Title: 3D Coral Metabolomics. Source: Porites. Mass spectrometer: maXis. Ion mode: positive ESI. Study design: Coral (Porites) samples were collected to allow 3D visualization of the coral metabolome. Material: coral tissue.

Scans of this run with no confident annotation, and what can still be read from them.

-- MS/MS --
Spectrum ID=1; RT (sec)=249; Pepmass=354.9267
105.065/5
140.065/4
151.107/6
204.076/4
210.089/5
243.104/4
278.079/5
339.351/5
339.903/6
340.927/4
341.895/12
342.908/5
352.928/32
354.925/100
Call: Low-mass fragments fit 151.107 C5H15N2O3+, 105.065 C3H9N2O2+.

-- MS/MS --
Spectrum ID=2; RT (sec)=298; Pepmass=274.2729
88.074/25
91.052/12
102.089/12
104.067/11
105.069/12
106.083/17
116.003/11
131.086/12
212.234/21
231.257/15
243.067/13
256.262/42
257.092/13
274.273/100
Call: Ion formula probably C16H36NO2+.

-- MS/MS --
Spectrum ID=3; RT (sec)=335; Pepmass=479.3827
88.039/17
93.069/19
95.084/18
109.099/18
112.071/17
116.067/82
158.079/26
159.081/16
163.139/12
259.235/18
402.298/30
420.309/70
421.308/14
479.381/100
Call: Losses from the precursor: C3H9N to 420.309. Low-mass fragments fit 88.039 C3H6NO2+.

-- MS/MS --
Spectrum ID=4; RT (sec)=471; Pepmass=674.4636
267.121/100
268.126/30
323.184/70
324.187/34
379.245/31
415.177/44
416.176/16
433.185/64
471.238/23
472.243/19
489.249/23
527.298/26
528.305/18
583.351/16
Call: [M+NH4]+ of C39H60O8, probably CC(C)(C)c1cc(CCC(=O)OCC(CO)(CO)COC(=O)CCc2cc(C(C)(C)C)c(O)c(C(C)(C)C)c2)cc(C(C)(C)C)c1O. Confidence 0.75.
Peaks: 267.121 = C14H19O5+; 323.184 = C18H27O5+; 379.245 = C22H35O5+; 433.185 = C23H29O8+; 489.249 = C27H37O8+
Candidates for C39H60O8 [M+NH4]+, with the chance of each: CC(C)(C)c1cc(CCC(=O)OCC(CO)(CO)COC(=O)CCc2cc(C(C)(C)C)c(O)c(C(C)(C)C)c2)cc(C(C)(C)C)c1O: 0.75; none of these: 0.25

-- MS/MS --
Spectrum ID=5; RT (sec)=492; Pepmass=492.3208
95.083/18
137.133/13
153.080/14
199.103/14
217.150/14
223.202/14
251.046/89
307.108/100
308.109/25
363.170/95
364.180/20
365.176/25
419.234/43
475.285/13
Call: Ion formula probably C30H42N3O3+. Confidence 0.59.
Peaks: 137.133 = C10H17+; 307.108 = C18H15N2O3+; 363.170 = C22H23N2O3+; 419.234 = C26H31N2O3+ loss of C4H11N

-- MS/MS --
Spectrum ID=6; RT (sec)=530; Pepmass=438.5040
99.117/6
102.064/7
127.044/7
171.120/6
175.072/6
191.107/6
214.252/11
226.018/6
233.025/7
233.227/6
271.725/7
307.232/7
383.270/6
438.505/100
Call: Ion formula probably C30H64N+.

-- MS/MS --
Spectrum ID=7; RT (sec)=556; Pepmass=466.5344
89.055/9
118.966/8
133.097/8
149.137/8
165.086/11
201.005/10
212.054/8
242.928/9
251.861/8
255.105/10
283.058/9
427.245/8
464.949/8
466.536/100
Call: Ion formula probably C32H68N+. This scan alone may not settle the call.

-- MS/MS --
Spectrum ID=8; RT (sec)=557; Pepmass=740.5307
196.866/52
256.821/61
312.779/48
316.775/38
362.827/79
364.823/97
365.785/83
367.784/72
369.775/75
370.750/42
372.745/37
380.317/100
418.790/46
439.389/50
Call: Ion formula probably C39H75NNaO10+. Another ion of the same compound would help confirm this. Some main peaks are unassigned, so the spectrum may be mixed.

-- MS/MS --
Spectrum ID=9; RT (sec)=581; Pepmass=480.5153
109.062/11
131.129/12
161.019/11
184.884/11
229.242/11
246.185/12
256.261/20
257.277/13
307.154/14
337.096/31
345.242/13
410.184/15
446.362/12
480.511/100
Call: Ion formula probably C32H66NO+. This scan alone may not settle the call.

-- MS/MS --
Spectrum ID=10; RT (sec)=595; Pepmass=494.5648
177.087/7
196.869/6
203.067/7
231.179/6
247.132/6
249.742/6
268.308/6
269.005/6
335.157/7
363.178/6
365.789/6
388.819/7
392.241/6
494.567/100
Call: Ion formula probably C34H72N+. This scan alone may not settle the call.

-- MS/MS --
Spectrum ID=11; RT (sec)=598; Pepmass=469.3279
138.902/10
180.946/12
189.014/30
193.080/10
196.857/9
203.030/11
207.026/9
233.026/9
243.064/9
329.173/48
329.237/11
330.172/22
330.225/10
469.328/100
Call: Ion formula probably C28H46NaO4+.

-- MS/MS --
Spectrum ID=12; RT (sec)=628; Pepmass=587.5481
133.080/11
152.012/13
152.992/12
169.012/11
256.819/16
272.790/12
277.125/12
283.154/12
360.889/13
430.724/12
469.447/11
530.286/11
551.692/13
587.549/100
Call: Ion formula probably C36H72N2NaO2+. Another ion of the same compound would help confirm this.

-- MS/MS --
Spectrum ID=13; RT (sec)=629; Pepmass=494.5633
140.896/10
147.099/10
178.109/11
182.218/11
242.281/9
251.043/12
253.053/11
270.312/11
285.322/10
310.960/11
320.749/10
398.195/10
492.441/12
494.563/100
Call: Ion formula probably C34H72N+. This scan alone may not settle the call. Some main peaks are unassigned, so the spectrum may be mixed.

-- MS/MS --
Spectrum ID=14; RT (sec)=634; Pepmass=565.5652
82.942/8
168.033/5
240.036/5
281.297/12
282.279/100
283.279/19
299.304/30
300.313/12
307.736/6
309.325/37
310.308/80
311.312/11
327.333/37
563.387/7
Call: Likely N-[2-(hexadecanoylamino)ethyl]octadecanamide, CCCCCCCCCCCCCCCCCC(=O)NCCNC(=O)CCCCCCCCCCCCCCC or a close isomer (C36H72N2O2, [M+H]+). Likely class: Fatty Acyls. This scan alone may not settle the call. Confidence 0.74.
Peaks: 281.297 = C18H37N2+; 282.279 = C18H36NO+; 299.304 = C18H39N2O+; 309.325 = C20H41N2+; 310.308 = C20H40NO+
Candidates for C36H72N2O2 [M+H]+, with the chance of each: N-[2-(hexadecanoylamino)ethyl]octadecanamide, CCCCCCCCCCCCCCCCCC(=O)NCCNC(=O)CCCCCCCCCCCCCCC: 0.74; none of these: 0.26

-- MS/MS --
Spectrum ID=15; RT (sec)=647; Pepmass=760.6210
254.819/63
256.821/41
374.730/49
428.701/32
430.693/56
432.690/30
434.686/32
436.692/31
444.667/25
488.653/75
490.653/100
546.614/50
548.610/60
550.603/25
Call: Ion formula probably C43H87NO7P+. Some main peaks are unassigned, so the spectrum may be mixed.

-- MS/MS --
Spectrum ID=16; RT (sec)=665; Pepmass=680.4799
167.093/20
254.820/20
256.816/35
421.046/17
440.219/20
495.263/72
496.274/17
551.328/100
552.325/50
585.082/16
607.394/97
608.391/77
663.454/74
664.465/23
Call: Ion formula probably C42H67NO4P+. Likely class: Organic phosphoric acids and derivatives. Confidence 0.58.
Peaks: 495.263 = C30H40O4P+; 551.328 = C34H48O4P+; 552.325 = C33H47NO4P+; 607.394 = C38H56O4P+ loss of C4H11N; 608.391 = C37H55NO4P+ loss of C5H12; 663.454 = C42H64O4P+ loss of NH3

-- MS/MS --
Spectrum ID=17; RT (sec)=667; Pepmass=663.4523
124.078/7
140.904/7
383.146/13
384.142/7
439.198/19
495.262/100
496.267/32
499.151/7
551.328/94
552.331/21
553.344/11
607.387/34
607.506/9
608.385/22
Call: [M+H]+ of C42H63O4P, probably Tris(2,4-di-tert-butylphenyl)phosphate, CC(C)(C)c1ccc(OP(=O)(Oc2ccc(C(C)(C)C)cc2C(C)(C)C)Oc2ccc(C(C)(C)C)cc2C(C)(C)C)c(C(C)(C)C)c1. Likely class: Organic phosphoric acids and derivatives. Confidence 0.77.
Peaks: 495.262 = C30H40O4P+; 551.328 = C34H48O4P+; 553.344 = C34H50O4P+; 607.387 = C38H56O4P+ loss of C4H8
Candidates for C42H63O4P [M+H]+, with the chance of each: Tris(2,4-di-tert-butylphenyl)phosphate, CC(C)(C)c1ccc(OP(=O)(Oc2ccc(C(C)(C)C)cc2C(C)(C)C)Oc2ccc(C(C)(C)C)cc2C(C)(C)C)c(C(C)(C)C)c1: 0.77; none of these: 0.23

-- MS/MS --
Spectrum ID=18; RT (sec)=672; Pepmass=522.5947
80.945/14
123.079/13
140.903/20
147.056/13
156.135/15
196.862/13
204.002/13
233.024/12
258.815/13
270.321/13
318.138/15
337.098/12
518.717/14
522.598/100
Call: Ion formula probably C36H76N+. This scan alone may not settle the call. Some main peaks are unassigned, so the spectrum may be mixed.

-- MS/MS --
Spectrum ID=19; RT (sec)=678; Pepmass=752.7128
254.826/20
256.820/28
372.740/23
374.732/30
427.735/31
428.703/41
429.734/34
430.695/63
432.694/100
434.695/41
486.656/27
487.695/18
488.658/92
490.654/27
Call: Ion formula probably C47H94NO5+. Some main peaks are unassigned, so the spectrum may be mixed.

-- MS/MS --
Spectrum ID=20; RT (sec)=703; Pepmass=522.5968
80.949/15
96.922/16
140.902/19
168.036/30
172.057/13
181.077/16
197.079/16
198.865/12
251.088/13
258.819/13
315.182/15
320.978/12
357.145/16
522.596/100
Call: Ion formula probably C36H76N+. Some main peaks are unassigned, so the spectrum may be mixed.
